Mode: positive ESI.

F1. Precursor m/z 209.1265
33-100%	86.0965 [C5H12N+]
8-33%	69.0697 [C5H9+], 70.0652 [C4H8N+], 84.0444 [C4H6NO+], 84.0808 [C5H10N+], 112.0870, 132.1022 [C6H14NO2+ loss of C5H3N], 175.1188, 181.0969 [C9H13N2O2+ loss of C2H4], 209.1280 [precursor]
0-8%	87.0997, 98.0657, 129.1020 [C6H13N2O+ loss of C5H4O], 138.0916 [C8H12NO+ loss of C3H5NO]
What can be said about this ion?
Best ion formula, uncertain: C11H17N2O2+. Retention 1.9 min. CE 30.

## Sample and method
Source: Lacticaseibacillus casei
MS platform: Thermo Orbitrap Exploris 120
Medium: MRS
Time: 2 hours
Dose: 1.5 mM
Genotype: wild type
Method: positive ion mode, reversed phase
Material: bacterial cells
Treatment: hydrogen peroxide oxidative stress
Project: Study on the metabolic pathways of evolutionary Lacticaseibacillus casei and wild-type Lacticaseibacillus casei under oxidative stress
